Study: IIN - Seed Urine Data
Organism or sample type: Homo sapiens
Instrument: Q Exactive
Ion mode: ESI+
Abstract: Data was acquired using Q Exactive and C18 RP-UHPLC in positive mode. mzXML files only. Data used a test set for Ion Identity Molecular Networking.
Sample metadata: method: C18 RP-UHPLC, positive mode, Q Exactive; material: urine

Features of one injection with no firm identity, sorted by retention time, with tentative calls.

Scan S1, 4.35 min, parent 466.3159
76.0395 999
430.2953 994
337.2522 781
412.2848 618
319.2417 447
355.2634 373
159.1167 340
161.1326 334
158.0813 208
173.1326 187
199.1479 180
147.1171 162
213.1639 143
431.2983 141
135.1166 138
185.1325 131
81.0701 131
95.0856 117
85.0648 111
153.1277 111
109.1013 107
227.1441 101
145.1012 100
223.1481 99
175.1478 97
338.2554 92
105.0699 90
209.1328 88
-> [M+H]+ of C26H43NO6; best candidate, uncertain: glycohyocholic acid, CC(CCC(=O)NCC(=O)O)C1CCC2C3C(O)C(O)C4CC(O)CCC4(C)C3CCC12C. Class: Steroids and steroid derivatives. Confidence 0.69.
Structure candidates for C26H43NO6 [M+H]+, most likely first: glycohyocholic acid, CC(CCC(=O)NCC(=O)O)C1CCC2C3C(O)C(O)C4CC(O)CCC4(C)C3CCC12C: 0.69 | not listed: 0.31
Annotated peaks: 430.2953: C26H40NO4+ | 412.2848: C26H38NO3+ | 355.2634: C24H35O2+ | 337.2522: C24H33O+ | 319.2417: C24H31+ | 227.1441: C16H19O+ | 223.1481: C17H19+ | 213.1639: C16H21+ | 209.1328: C16H17+ | 199.1479: C15H19+ | 185.1325: C14H17+ | 175.1478: C13H19+ | 173.1326: C13H17+ | 161.1326: C12H17+ | 159.1167: C12H15+ | 158.0813: C7H12NO3+ | 153.1277: C10H17O+ | 147.1171: C11H15+ | 145.1012: C11H13+ | 135.1166: C10H15+ | 109.1013: C8H13+ | 105.0699: C8H9+ | 95.0856: C7H11+ | 85.0648: C5H9O+ | 81.0701: C6H9+ | 76.0395: C2H6NO2+

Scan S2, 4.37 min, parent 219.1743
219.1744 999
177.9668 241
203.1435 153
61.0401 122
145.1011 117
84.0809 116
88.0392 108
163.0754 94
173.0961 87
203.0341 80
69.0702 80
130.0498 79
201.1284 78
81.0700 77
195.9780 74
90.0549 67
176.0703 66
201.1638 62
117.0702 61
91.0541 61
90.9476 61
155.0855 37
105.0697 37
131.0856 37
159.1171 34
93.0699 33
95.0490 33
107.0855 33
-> Mass differences fit H2O to 201.1638. Small ions: 159.1171 C12H15+, 145.1011 C11H13+, 131.0856 C10H11+, 117.0702 C9H9+, 107.0855 C8H11+, 105.0697 C8H9+, 93.0699 C7H9+, 91.0541 C7H7+, 81.0700 C6H9+, 69.0702 C5H9+.

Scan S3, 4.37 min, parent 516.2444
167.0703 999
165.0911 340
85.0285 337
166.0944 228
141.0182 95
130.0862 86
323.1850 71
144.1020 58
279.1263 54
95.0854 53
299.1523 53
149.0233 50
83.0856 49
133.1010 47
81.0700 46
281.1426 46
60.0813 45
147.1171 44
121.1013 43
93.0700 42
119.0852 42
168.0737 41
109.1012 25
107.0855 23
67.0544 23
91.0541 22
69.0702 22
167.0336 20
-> Small ions: 144.1020 C7H14NO2+, 130.0862 C6H12NO2+, 95.0854 C7H11+, 85.0285 C4H5O2+.

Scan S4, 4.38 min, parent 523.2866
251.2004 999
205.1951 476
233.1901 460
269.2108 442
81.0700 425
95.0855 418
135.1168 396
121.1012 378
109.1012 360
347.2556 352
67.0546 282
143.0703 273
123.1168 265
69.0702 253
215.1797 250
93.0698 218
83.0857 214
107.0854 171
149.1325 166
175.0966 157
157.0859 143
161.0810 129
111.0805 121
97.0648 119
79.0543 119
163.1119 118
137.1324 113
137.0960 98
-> Likely formula C23H39NO11 ([M+NH4]+, ion C23H43N2O11+). Confidence 0.77.
Annotated peaks: 347.2556: C17H35N2O5+ | 269.2108: C16H29O3+ | 251.2004: C16H27O2+ | 233.1901: C16H25O+ | 215.1797: C16H23+ | 205.1951: C15H25+ | 175.0966: C8H15O4+ | 163.1119: C11H15O+ | 161.0810: C7H13O4+ | 157.0859: C8H13O3+ | 149.1325: C11H17+ | 143.0703: C7H11O3+ | 137.1324: C10H17+ | 137.0960: C9H13O+ | 135.1168: C10H15+ | 123.1168: C9H15+ | 121.1012: C9H13+ | 111.0805: C7H11O+ | 109.1012: C8H13+ | 107.0854: C8H11+ | 97.0648: C6H9O+ | 95.0855: C7H11+ | 93.0698: C7H9+ | 83.0857: C6H11+ | 81.0700: C6H9+ | 79.0543: C6H7+ | 69.0702: C5H9+ | 67.0546: C5H7+

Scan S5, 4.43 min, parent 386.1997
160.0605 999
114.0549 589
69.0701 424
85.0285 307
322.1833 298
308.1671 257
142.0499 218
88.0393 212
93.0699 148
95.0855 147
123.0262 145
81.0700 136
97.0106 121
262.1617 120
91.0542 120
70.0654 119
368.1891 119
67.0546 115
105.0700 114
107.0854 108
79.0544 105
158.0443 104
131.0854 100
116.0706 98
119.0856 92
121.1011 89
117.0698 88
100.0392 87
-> Ion formula probably C19H32NO5S+. Confidence 0.81.
Annotated peaks: 368.1891: C19H30NO4S+ | 322.1833: C18H28NO2S+ | 308.1671: C17H26NO2S+ | 262.1617: C16H24NS+ | 160.0605: C6H10NO4+ | 158.0443: C6H8NO4+ | 142.0499: C6H8NO3+ | 131.0854: C10H11+ | 123.0262: C7H7S+ | 121.1011: C9H13+ | 119.0856: C9H11+ | 117.0698: C9H9+ | 116.0706: C5H10NO2+ | 114.0549: C5H8NO2+ | 107.0854: C8H11+ | 105.0700: C8H9+ | 100.0392: C4H6NO2+ | 97.0106: C5H5S+ | 95.0855: C7H11+ | 93.0699: C7H9+ | 91.0542: C7H7+ | 88.0393: C3H6NO2+ | 85.0285: C4H5O2+ | 81.0700: C6H9+ | 79.0544: C6H7+ | 70.0654: C4H8N+ | 69.0701: C5H9+ | 67.0546: C5H7+

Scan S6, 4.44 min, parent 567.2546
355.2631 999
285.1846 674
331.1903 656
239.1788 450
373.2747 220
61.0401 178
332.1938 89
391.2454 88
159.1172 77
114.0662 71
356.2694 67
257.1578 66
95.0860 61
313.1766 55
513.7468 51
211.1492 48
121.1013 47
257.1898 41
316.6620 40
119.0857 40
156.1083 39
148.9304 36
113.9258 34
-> Small ions: 159.1172 C12H15+, 114.0662 C4H8N3O+, 95.0860 C7H11+.

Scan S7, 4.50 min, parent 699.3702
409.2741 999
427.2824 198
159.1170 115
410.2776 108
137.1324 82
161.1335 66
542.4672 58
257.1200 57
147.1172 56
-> Small ions: 159.1170 C12H15+, 147.1172 C11H15+, 137.1324 C10H17+. Tentative formulas, best first: C41H49F2N4O4+ (93% of fragment height); C38H50F3N4O5+ (93% of fragment height).

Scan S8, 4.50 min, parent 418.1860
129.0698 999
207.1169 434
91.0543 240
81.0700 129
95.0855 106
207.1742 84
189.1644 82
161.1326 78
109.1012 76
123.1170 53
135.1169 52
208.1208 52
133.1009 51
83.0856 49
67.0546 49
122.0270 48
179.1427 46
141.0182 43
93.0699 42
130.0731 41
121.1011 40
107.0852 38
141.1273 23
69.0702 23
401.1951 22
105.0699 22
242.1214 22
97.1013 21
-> Ion formula probably C22H28NO7+. Confidence 0.83.
Annotated peaks: 207.1742: C14H23O+ | 207.1169: C16H15+ | 189.1644: C14H21+ | 179.1427: C12H19O+ | 161.1326: C12H17+ | 141.0182: C6H5O4+ | 135.1169: C10H15+ | 133.1009: C10H13+ | 129.0698: C10H9+ | 123.1170: C9H15+ | 109.1012: C8H13+ | 95.0855: C7H11+ | 93.0699: C7H9+ | 91.0543: C7H7+ | 83.0856: C6H11+ | 81.0700: C6H9+ | 67.0546: C5H7+

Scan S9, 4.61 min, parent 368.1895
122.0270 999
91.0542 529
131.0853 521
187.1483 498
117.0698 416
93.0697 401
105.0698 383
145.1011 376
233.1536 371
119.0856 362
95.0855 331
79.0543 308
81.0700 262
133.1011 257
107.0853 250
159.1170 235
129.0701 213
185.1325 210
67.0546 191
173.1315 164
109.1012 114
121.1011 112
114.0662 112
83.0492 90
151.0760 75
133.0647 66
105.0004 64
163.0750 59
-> Likely formula C19H29NO4S ([M+H]+, ion C19H30NO4S+). Confidence 0.79.
Annotated peaks: 233.1536: C15H21O2+ | 187.1483: C14H19+ | 185.1325: C14H17+ | 173.1315: C13H17+ | 163.0750: C10H11O2+ | 159.1170: C12H15+ | 151.0760: C9H11O2+ | 145.1011: C11H13+ | 133.1011: C10H13+ | 133.0647: C9H9O+ | 131.0853: C10H11+ | 129.0701: C10H9+ | 122.0270: C3H8NO2S+ | 121.1011: C9H13+ | 119.0856: C9H11+ | 117.0698: C9H9+ | 109.1012: C8H13+ | 107.0853: C8H11+ | 105.0698: C8H9+ | 105.0004: C3H5O2S+ | 95.0855: C7H11+ | 93.0697: C7H9+ | 91.0542: C7H7+ | 83.0492: C5H7O+ | 81.0700: C6H9+ | 79.0543: C6H7+ | 67.0546: C5H7+

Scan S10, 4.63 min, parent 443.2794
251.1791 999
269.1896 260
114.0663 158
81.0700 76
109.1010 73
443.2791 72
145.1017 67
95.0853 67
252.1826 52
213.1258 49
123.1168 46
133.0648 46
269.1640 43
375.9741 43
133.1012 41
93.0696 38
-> Small ions: 145.1017 C11H13+, 114.0663 C4H8N3O+, 109.1010 C8H13+, 95.0853 C7H11+, 81.0700 C6H9+. Tentative formulas, best first: C28H35N4O+ (91% of fragment height).

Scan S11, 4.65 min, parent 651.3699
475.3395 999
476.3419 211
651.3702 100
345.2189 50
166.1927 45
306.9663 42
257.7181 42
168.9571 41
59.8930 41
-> Ion formula probably C33H56NaO11+. Class: Steroids and steroid derivatives. Confidence 0.79.
Annotated peaks: 651.3702: C33H56NaO11+ precursor | 475.3395: C27H48NaO5+

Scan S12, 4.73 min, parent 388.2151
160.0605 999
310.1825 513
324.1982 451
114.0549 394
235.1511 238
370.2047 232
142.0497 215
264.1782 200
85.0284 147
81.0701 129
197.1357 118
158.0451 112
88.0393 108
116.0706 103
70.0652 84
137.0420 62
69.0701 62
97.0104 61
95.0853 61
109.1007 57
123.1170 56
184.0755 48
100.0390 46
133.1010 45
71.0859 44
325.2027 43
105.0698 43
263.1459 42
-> Ion formula probably C19H34NO5S+. This ion alone may not settle the call. Confidence 0.74.
Annotated peaks: 370.2047: C19H32NO4S+ | 324.1982: C18H30NO2S+ | 310.1825: C17H28NO2S+ | 264.1782: C16H26NS+ | 263.1459: C16H23OS+ | 235.1511: C15H23S+ | 197.1357: C12H21S+ | 184.0755: C12H10NO+ | 160.0605: C6H10NO4+ | 158.0451: C6H8NO4+ | 142.0497: C6H8NO3+ | 137.0420: C8H9S+ | 133.1010: C10H13+ | 123.1170: C9H15+ | 116.0706: C5H10NO2+ | 114.0549: C5H8NO2+ | 109.1007: C8H13+ | 105.0698: C8H9+ | 100.0390: C4H6NO2+ | 97.0104: C5H5S+ | 95.0853: C7H11+ | 88.0393: C3H6NO2+ | 85.0284: C4H5O2+ | 81.0701: C6H9+ | 71.0859: C5H11+ | 70.0652: C4H8N+ | 69.0701: C5H9+

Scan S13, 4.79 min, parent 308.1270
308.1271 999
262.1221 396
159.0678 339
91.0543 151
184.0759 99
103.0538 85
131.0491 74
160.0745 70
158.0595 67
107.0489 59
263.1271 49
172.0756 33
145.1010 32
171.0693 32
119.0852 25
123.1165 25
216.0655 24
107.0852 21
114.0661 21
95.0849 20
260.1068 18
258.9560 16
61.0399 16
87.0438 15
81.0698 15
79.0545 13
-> Likely formula C19H17NO3 ([M+H]+, ion C19H18NO3+). Confidence 0.80.
Annotated peaks: 308.1271: C19H18NO3+ precursor | 262.1221: C18H16NO+ | 260.1068: C18H14NO+ | 216.0655: C12H10NO3+ | 184.0759: C12H10NO+ | 172.0756: C11H10NO+ | 159.0678: C10H9NO+• | 158.0595: C10H8NO+ | 145.1010: C11H13+ | 131.0491: C9H7O+ | 119.0852: C9H11+ | 107.0852: C8H11+ | 107.0489: C7H7O+ | 103.0538: C8H7+ | 95.0849: C7H11+ | 91.0543: C7H7+

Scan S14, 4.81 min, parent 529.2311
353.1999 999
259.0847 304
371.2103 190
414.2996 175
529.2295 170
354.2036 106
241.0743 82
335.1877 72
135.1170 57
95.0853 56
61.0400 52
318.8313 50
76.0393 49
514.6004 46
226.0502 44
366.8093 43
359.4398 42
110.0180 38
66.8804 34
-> Mass differences fit C6H8O6 to 353.1999. Small ions: 135.1170 C10H15+, 95.0853 C7H11+.

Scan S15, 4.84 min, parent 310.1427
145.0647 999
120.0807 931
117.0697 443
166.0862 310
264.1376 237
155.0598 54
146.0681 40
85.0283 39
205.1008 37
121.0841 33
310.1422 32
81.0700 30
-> Likely formula C19H19NO3 ([M+H]+, ion C19H20NO3+). Class: Carboxylic acids and derivatives. Confidence 0.87.
Annotated peaks: 310.1422: C19H20NO3+ precursor | 264.1376: C18H18NO+ | 166.0862: C9H12NO2+ | 145.0647: C10H9O+ | 120.0807: C8H10N+ | 117.0697: C9H9+

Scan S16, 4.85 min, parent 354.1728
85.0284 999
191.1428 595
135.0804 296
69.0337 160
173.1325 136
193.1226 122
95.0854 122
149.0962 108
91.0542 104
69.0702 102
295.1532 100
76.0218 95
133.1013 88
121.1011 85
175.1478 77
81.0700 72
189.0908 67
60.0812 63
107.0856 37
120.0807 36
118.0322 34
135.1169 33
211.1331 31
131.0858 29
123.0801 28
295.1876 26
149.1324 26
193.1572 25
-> Ion formula probably C18H28NO4S+. Confidence 0.51.
Annotated peaks: 193.1226: C12H17O2+ | 191.1428: C13H19O+ | 189.0908: C12H13O2+ | 175.1478: C13H19+ | 173.1325: C13H17+ | 149.0962: C10H13O+ | 135.0804: C9H11O+ | 133.1013: C10H13+ | 121.1011: C9H13+ | 95.0854: C7H11+ | 91.0542: C7H7+ | 85.0284: C4H5O2+ | 81.0700: C6H9+ | 76.0218: C2H6NS+ | 69.0702: C5H9+ | 69.0337: C4H5O+ | 60.0812: C3H10N+

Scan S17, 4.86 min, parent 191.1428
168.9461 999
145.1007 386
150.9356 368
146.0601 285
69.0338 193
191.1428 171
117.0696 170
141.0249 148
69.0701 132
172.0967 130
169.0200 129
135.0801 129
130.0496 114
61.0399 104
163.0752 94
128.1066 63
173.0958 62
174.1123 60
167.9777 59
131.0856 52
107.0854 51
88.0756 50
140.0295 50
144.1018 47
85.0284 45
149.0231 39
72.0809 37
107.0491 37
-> Ion formula probably C13H19O+. Much of the strong signal is not assigned to this ion.

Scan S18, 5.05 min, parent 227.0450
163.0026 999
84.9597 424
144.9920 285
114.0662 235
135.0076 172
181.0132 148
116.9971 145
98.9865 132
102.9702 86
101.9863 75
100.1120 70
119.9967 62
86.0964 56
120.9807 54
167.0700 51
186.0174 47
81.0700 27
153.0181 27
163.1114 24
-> Unknown.

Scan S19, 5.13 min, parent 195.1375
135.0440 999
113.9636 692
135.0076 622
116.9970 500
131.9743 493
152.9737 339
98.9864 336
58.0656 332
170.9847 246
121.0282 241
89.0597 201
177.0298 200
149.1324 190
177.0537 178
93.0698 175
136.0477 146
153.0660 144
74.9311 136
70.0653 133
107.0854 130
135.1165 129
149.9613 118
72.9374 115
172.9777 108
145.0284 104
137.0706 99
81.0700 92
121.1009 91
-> Mass differences fit CH2O2 to 149.1324, C2H4O2 to 135.1165. Small ions: 149.1324 C11H17+, 135.1165 C10H15+, 121.1009 C9H13+, 107.0854 C8H11+, 93.0698 C7H9+, 89.0597 C4H9O2+, 81.0700 C6H9+, 58.0656 C3H8N+.
